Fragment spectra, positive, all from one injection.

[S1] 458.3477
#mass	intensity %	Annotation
441.3208	24
335.2577	3
315.1803	100	C16H27O6+ (C9H21N lost)
291.2320	24
271.1541	4	C14H23O5+ (C11H25NO lost)
247.2057	20	C17H27O+
227.1276	7	C12H19O4+
209.1172	25	C12H17O3+
177.1125	10
173.1328	2
165.0911	56	C10H13O2+
163.1118	5	C11H15O+
159.1174	2
149.0964	5	C10H13O+
147.0805	13	C10H11O+
145.1016	2
139.0755	3
135.1172	3
135.0811	5	C9H11O+
133.0861	64
123.1174	3
123.0810	3
121.1011	5	C9H13+
121.0651	90	C8H9O+
119.0859	4	C9H11+
109.1016	4
107.0859	5	C8H11+
105.0704	3
95.0861	5	C7H11+
95.0499	4	C6H7O+
93.0704	12	C7H9+
91.0549	6	C7H7+
89.0603	90
87.0444	4	C4H7O2+
85.1018	23	C6H13+
81.0705	3
Result: Tentatively CCCCCCCCCc1ccc(OCCOCCOCCOCCOCCO)cc1 or a related isomer (C25H44O6, [M+NH4]+). Likely class: Benzene and substituted derivatives. Confidence 0.51. Retention time: 10.7 min.
Ranked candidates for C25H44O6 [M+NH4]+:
  CCCCCCC(C)(C)c1ccc(OCCOCCOCCOCCOCCO)cc1 (0.28)
  CCCCCCCCCc1ccc(OCCOCCOCCOCCOCCO)cc1 (0.14)
  something else (0.58)

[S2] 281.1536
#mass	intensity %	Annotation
281.1542	100	C19H21O2+ (precursor)
263.2365	10
263.1798	13
251.1428	10
250.1357	11	C18H18O+•
249.1276	48	C18H17O+ (CH4O lost)
225.1277	30	C16H17O+ (C3H4O lost)
222.1040	16	C16H14O+•
221.1326	15	C17H17+ (C2H4O2 lost)
207.1169	13	C16H15+ (C3H6O2 lost)
199.1484	15	C15H19+ (C4H2O2 lost)
197.1327	15	C15H17+ (C4H4O2 lost)
171.1169	49	C13H15+ (C6H6O2 lost)
169.1015	11	C13H13+ (C6H8O2 lost)
161.0961	11	C11H13O+ (C8H8O lost)
159.0807	13	C11H11O+ (C8H10O lost)
157.1013	21	C12H13+ (C7H8O2 lost)
156.0934	21	C12H12+•
147.1172	10	C11H15+ (C8H6O2 lost)
145.1014	12
143.0857	31	C11H11+ (C8H10O2 lost)
135.0807	10	C9H11O+ (C10H10O lost)
133.1013	28	C10H13+ (C9H8O2 lost)
131.0857	16	C10H11+ (C9H10O2 lost)
121.1015	13	C9H13+ (C10H8O2 lost)
119.0859	34	C9H11+ (C10H10O2 lost)
109.1016	22	C8H13+ (C11H8O2 lost)
107.0860	20	C8H11+ (C11H10O2 lost)
105.0703	23	C8H9+ (C11H12O2 lost)
97.1017	15	C7H13+ (C12H8O2 lost)
95.0860	20	C7H11+ (C12H10O2 lost)
95.0499	11	C6H7O+ (C13H14O lost)
93.0704	16	C7H9+ (C12H12O2 lost)
91.0547	12	C7H7+ (C12H14O2 lost)
83.0861	13	C6H11+ (C13H10O2 lost)
81.0706	22	C6H9+
Result: Composition C19H21O2+; not identified further. This scan alone may not settle the call. Confidence 0.95. Retention time: 10.7 min.

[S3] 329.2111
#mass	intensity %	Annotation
329.2112	50	C21H29O3+ (precursor)
297.1844	15
269.1900	18	C19H25O+ (C2H4O2 lost)
227.1430	12	C16H19O+ (C5H10O2 lost)
213.1273	12	C15H17O+ (C6H12O2 lost)
199.1118	9	C14H15O+ (C7H14O2 lost)
187.1119	100	C13H15O+ (C8H14O2 lost)
185.1323	7	C14H17+ (C7H12O3 lost)
171.1167	8	C13H15+ (C8H14O3 lost)
171.0803	9	C12H11O+ (C9H18O2 lost)
159.1167	10	C12H15+ (C9H14O3 lost)
157.1010	9	C12H13+ (C9H16O3 lost)
149.0959	8	C10H13O+ (C11H16O2 lost)
147.0803	10	C10H11O+ (C11H18O2 lost)
145.1010	13
143.0858	10	C11H11+ (C10H18O3 lost)
139.0025	7
133.1013	9	C10H13+ (C11H16O3 lost)
133.0649	8	C9H9O+ (C12H20O2 lost)
131.0857	10	C10H11+ (C11H18O3 lost)
129.0701	7	C10H9+
129.0550	7	C6H9O3+
129.0183	15
121.1014	8	C9H13+
119.0858	11	C9H11+
117.0701	11	C9H9+
111.0444	9	C6H7O2+
109.0653	11	C7H9O+
107.0859	9	C8H11+
107.0495	13	C7H7O+
105.0702	16	C8H9+
95.0862	13	C7H11+
93.0704	19	C7H9+
91.0547	16	C7H7+
81.0705	23	C6H9+
79.0549	12	C6H7+
Result: Ion C21H29O3+, likely [M+H]+ of C21H28O3; structure open. Confidence 0.73. Retention time: 10.7 min.
Ranked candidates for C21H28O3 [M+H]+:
  methyl 7-oxodehydroabietate, COC(=O)C1(C)CCCC2(C)c3ccc(C(C)C)cc3C(=O)CC12 (0.41)
  COC(=O)C1(C)CCCC2(C)c3cc(O)c(C(C)C)cc3C=CC12 (0.12)
  C=C(C)c1cc(O)cc2c1CCC1C(C)(C(=O)OC)CCCC21C (0.09)
  C=C1C(C(=O)OC)CCC2(C)c3ccc(C(C)C)c(O)c3CCC12 (0.03)
  something else (0.35)

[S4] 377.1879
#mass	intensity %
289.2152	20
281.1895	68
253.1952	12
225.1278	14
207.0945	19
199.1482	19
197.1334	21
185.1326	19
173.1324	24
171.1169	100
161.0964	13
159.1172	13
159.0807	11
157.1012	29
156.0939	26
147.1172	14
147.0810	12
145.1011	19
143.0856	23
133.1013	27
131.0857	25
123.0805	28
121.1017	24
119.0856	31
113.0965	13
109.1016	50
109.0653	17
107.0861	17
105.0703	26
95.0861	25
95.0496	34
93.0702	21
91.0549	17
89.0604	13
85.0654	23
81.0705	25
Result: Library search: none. No formula scored well. Small ions: 171.1169 C13H15+, 159.1172 C12H15+, 157.1012 C12H13+, 147.1172 C11H15+, 143.0856 C11H11+, 133.1013 C10H13+, 131.0857 C10H11+, 123.0805 C8H11O+, 121.1017 C9H13+, 119.0856 C9H11+, 113.0965 C7H13O+, 109.1016 C8H13+, 109.0653 C7H9O+, 107.0861 C8H11+, 105.0703 C8H9+, 95.0861 C7H11+, 95.0496 C6H7O+, 93.0702 C7H9+, 91.0549 C7H7+, 89.0604 C4H9O2+, 85.0654 C5H9O+, 81.0705 C6H9+. Commonly read as 91.0549 (benzyl or tropylium), though other structures fit. Retention time: 10.8 min.

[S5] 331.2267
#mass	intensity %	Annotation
331.2276	100	C21H31O3+ (precursor)
313.2163	3	C21H29O2+ (H2O lost)
299.2021	3	C20H27O2+ (CH4O lost)
271.2056	58
253.1954	5	C19H25+ (C2H6O3 lost)
215.1446	3	C15H19O+ (C6H12O2 lost)
201.1280	4	C14H17O+ (C7H14O2 lost)
197.1334	3	C15H17+ (C6H14O3 lost)
189.1280	8	C13H17O+ (C8H14O2 lost)
187.1488	3	C14H19+ (C7H12O3 lost)
175.1115	16	C12H15O+ (C9H16O2 lost)
171.1173	4	C13H15+ (C8H16O3 lost)
161.0959	5	C11H13O+ (C10H18O2 lost)
159.1172	4	C12H15+ (C9H16O3 lost)
157.1018	3	C12H13+ (C9H18O3 lost)
149.0961	16	C10H13O+ (C11H18O2 lost)
147.1174	3	C11H15+ (C10H16O3 lost)
145.1016	4
133.1018	4	C10H13+ (C11H18O3 lost)
131.0861	4	C10H11+
129.0550	4	C6H9O3+
123.0807	5	C8H11O+
121.1015	5	C9H13+
121.0653	3	C8H9O+
119.0860	6	C9H11+
117.0704	3	C9H9+
109.1014	6	C8H13+
107.0858	5	C8H11+
105.0703	6	C8H9+
101.0602	9	C5H9O2+
97.0654	4	C6H9O+
95.0859	6	C7H11+
93.0706	4	C7H9+
91.0548	4	C7H7+
81.0705	6	C6H9+
79.0549	4	C6H7+
Result: Composition C21H31O3+; not identified further. Confidence 1.00. Retention time: 10.8 min.

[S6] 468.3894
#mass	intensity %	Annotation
451.3631	18	C24H51O7+ (NH3 lost)
314.2772	5
301.2742	3
283.1752	14	C12H27O7+ (C12H27N lost)
257.2473	7
239.1488	2
195.1226	3
177.1123	14
155.0105	2
133.0861	52
117.0912	3
111.1172	3
97.1017	4	C7H13+
89.0603	100
87.0446	2
85.1018	14	C6H13+
Result: Ion C24H54NO7+, likely [M+NH4]+ of C24H50O7; structure open. Likely class: Organooxygen compounds. Confidence 0.82. Retention time: 10.9 min.
Ranked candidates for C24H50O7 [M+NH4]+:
  Hexaethylene glycol monododecyl ether, CCCCCCCCCCCCOCCOCCOCCOCCOCCOCCO (0.38)
  CCCCCCCCCCC(C)OCCOCCOCCOCCOCCOCCO (in silico) (0.05)
  something else (0.57)

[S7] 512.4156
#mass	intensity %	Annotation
495.3919	9	C26H55O8+ (NH3 lost)
327.2022	6	C14H31O8+ (C12H27N lost)
311.2588	16
283.1743	5
257.2474	8
256.2633	6
249.8091	6
183.1174	5	C14H15+
177.1264	5
177.1120	14	C8H17O4+
163.1115	6	C11H15O+
161.1320	6
159.1166	7	C12H15+
147.1169	5	C11H15+
137.0964	5	C9H13O+
135.1172	7	C10H15+
133.0862	58	C6H13O3+
133.0650	19	C9H9O+
123.1170	8	C9H15+
123.0808	7	C8H11O+
121.1012	12	C9H13+
119.0857	8	C9H11+
111.1171	6	C8H15+
109.1015	15	C8H13+
109.0648	5	C7H9O+
107.0860	10	C8H11+
105.0703	8	C8H9+
102.0554	6
97.1018	7	C7H13+
95.0861	16	C7H11+
95.0493	5	C6H7O+
89.0603	100	C4H9O2+
87.0446	6	C4H7O2+
85.1017	14	C6H13+
83.0862	7	C6H11+
81.0705	12	C6H9+
Result: Best ion formula, uncertain: C26H58NO8+. Confidence 0.70. Retention time: 10.9 min.
Ranked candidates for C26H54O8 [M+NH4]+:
  Dodecylheptaglycol, CCCCCCCCCCCCOCCOCCOCCOCCOCCOCCOCCO (0.20)
  something else (0.80)

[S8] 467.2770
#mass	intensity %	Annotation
449.2657	13
313.2738	100	C19H37O3+ (C3H7O5P lost)
257.2471	2
239.2369	3
155.0104	45	C3H8O5P+
136.9998	4
123.1171	5	C9H15+
121.1014	2
109.1015	8	C8H13+
98.9847	15	H4O4P+
97.1015	4	C7H13+
95.0861	13	C7H11+
85.1017	7	C6H13+
83.0862	7	C6H11+
81.0705	9	C6H9+
Result: Best ion formula, uncertain: C22H44O8P+. Confidence 0.68. Retention time: 10.9 min.

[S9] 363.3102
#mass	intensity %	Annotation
363.3111	6	C20H43O5+ (precursor)
251.0468	7
195.1228	20	C8H19O5+ (C12H24 lost)
177.1124	6
151.0965	7	C6H15O4+
133.0861	36
111.1172	2
107.0707	5	C4H11O3+
97.1015	3
89.0603	100
85.1018	15	C6H13+
Result: Tentatively 3,6,9,12-Tetraoxatetracosan-1-ol, CCCCCCCCCCCCOCCOCCOCCOCCO or a related isomer (C20H42O5, [M+H]+). Likely class: Organooxygen compounds. Confidence 0.58. Retention time: 10.9 min.
Ranked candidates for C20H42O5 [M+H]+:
  3,6,9,12-Tetraoxatetracosan-1-ol, CCCCCCCCCCCCOCCOCCOCCOCCO (0.30)
  2-[2-[2-[2-(3-methylundecoxy)ethoxy]ethoxy]ethoxy]ethanol, CCCCCCCCC(C)CCOCCOCCOCCOCCO (0.03)
  something else (0.67)

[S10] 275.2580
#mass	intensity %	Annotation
257.1895	6
257.1557	4
219.1389	6
215.1815	5
215.1433	11
194.1088	29
193.1024	8
187.1123	4
179.0858	18
165.0700	24
163.1117	4
159.1176	4
145.1019	4
135.0813	5
133.1016	5
123.1178	4	C9H15+ (C7H20O3 lost)
121.1015	5	C9H13+ (C7H22O3 lost)
119.0862	4
109.1013	5	C8H13+ (C8H22O3 lost)
107.0708	58	C4H11O3+ (C12H24 lost)
95.0861	6	C7H11+ (C9H24O3 lost)
91.0545	4
89.0603	100
85.1018	33	C6H13+ (C10H22O3 lost)
81.0707	6	C6H9+ (C10H26O3 lost)
Result: Tentatively 2-(2-dodecoxyethoxy)ethanol, CCCCCCCCCCCCOCCOCCO or a related isomer (C16H34O3, [M+H]+). Likely class: Organooxygen compounds. Confidence 0.56. Retention time: 10.9 min.
Ranked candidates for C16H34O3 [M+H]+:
  2-(2-dodecoxyethoxy)ethanol, CCCCCCCCCCCCOCCOCCO (0.56)
  something else (0.44)

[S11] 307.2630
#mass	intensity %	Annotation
289.1944	25
271.1698	75
259.1493	26
235.1485	26
233.1331	27
223.1490	26
221.1327	39
209.1331	39
207.1177	28
197.1326	51
195.1167	39
191.1067	32
183.1165	41
182.1096	29
173.1328	52
171.1174	35
169.1008	45
159.1170	47	C12H15+ (C8H20O2 lost)
157.1011	60	C12H13+ (C8H22O2 lost)
156.0938	25
145.1011	43
143.0859	80	C11H11+ (C9H24O2 lost)
133.1013	100	C10H13+ (C10H22O2 lost)
131.0856	45	C10H11+ (C10H24O2 lost)
121.1013	42	C9H13+ (C11H22O2 lost)
119.0859	70	C9H11+ (C11H24O2 lost)
117.0704	31	C9H9+ (C11H26O2 lost)
109.1016	58	C8H13+ (C12H22O2 lost)
107.0859	37	C8H11+
105.0702	79	C8H9+
95.0861	47	C7H11+
95.0497	71	C6H7O+
93.0705	40	C7H9+
91.0549	35	C7H7+
81.0706	37	C6H9+
79.0550	40	C6H7+
Result: Ion C20H35O2+, likely [M+H]+ of C20H34O2; structure open. Confidence 0.77. Retention time: 11.0 min.

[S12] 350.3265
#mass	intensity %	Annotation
333.3002	15	C19H41O4+ (NH3 lost)
179.0919	4
151.0966	100	C6H15O4+ (C13H29N lost)
133.0861	23
117.0549	21	C5H9O3+
107.0707	5	C4H11O3+
89.0603	92
85.1018	25	C6H13+
Result: Tentatively 2-[2-(2-tridecoxyethoxy)ethoxy]ethanol, CCCCCCCCCCCCCOCCOCCOCCO or a related isomer (C19H40O4, [M+NH4]+). Likely class: Organooxygen compounds. Confidence 0.56. Retention time: 11.0 min.
Ranked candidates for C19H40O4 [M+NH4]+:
  2-[2-(2-tridecoxyethoxy)ethoxy]ethanol, CCCCCCCCCCCCCOCCOCCOCCO (0.56)
  something else (0.44)

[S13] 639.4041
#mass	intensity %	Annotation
639.4052	7	C42H55O5+ (precursor)
583.2492	5
547.3426	6	C35H47O5+ (C7H8 lost)
527.1868	3
481.2943	3
345.2203	7
281.1907	12	C20H25O+
255.1740	8
223.1119	14	C16H15O+
221.1542	7	C14H21O2+
215.1431	34	C15H19O+
207.1176	4
203.1435	8	C14H19O+
197.1326	4
195.1169	4
187.1119	4
185.0963	9	C13H13O+
173.0959	5	C12H13O+
169.1013	4	C13H13+
165.0912	7	C10H13O2+
159.1172	4	C12H15+
159.0808	4	C11H11O+
157.1014	5	C12H13+
149.0962	100	C10H13O+
147.0809	5	C10H11O+
145.1012	6
143.0856	4
133.1015	5	C10H13+
123.0808	4	C8H11O+
121.1014	17	C9H13+
121.0652	4	C8H9O+
119.0860	9	C9H11+
109.0652	4	C7H9O+
107.0861	4	C8H11+
105.0702	9	C8H9+
93.0705	6	C7H9+
Result: Best ion formula, uncertain: C42H55O5+. Confidence 0.58. Retention time: 11.0 min.

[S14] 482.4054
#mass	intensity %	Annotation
465.3790	4	C25H53O7+ (NH3 lost)
283.1752	41	C12H27O7+ (C13H29N lost)
239.1488	3
195.1235	3
177.1124	14
133.0861	59
89.0603	100
87.0446	2
85.1019	5	C6H13+
Result: Ion C25H56NO7+, likely [M+NH4]+ of C25H52O7; structure open. Likely class: Organooxygen compounds. Confidence 0.88. Retention time: 11.0 min.
Ranked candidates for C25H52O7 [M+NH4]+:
  CCCCCCCCCCCCCOCCOCCOCCOCCOCCOCCO (0.27)
  CCCCCCCCCCCC(C)OCCOCCOCCOCCOCCOCCO (in silico) (0.08)
  something else (0.65)

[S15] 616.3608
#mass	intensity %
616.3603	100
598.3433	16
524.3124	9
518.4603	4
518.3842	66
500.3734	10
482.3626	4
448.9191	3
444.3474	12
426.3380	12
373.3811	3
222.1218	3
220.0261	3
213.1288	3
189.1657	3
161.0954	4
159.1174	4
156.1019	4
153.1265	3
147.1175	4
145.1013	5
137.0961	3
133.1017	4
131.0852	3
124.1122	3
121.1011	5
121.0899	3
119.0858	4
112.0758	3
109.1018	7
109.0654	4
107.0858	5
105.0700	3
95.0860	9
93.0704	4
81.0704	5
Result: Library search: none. Tentative formulas, best first: C31H55NO9P+ (score 0.68, explains 86%). Top candidate: [M+H]+ of C31H54NO9P. Assuming C31H55NO9P+: peaks explained: 518.3842 C31H52NO5+, 444.3474 C28H46NO3+, 426.3380 C28H44NO2+, 213.1288 C15H17O+, 159.1174 C12H15+, 156.1019 C8H14NO2+, 147.1175 C11H15+, 137.0961 C9H13O+, 133.1017 C10H13+, 131.0852 C10H11+, 124.1122 C8H14N+, 121.1011 C9H13+, 119.0858 C9H11+, 112.0758 C6H10NO+, 109.1018 C8H13+, 109.0654 C7H9O+, 107.0858 C8H11+, 105.0700 C8H9+, 95.0860 C7H11+, 93.0704 C7H9+, 81.0704 C6H9+. Retention time: 11.1 min.

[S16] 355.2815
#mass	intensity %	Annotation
355.2828	100	C19H40NaO4+ (precursor)
285.0090	13
156.8110	5
121.1017	6	C9H13+
121.0286	4
119.0860	5	C9H11+
109.0652	6	C7H9O+
107.0860	6	C8H11+
105.0707	5	C8H9+
95.0860	9	C7H11+
91.0580	16
85.0652	5	C5H9O+
83.0861	5	C6H11+
81.9492	5
Result: Composition C19H40NaO4+; not identified further. Likely class: Organooxygen compounds. This ion alone may not settle the call. Confidence 0.96. Retention time: 11.1 min.

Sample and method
Source given for the study: environmental samples
Mass spectrometer: Q Exactive
Preparation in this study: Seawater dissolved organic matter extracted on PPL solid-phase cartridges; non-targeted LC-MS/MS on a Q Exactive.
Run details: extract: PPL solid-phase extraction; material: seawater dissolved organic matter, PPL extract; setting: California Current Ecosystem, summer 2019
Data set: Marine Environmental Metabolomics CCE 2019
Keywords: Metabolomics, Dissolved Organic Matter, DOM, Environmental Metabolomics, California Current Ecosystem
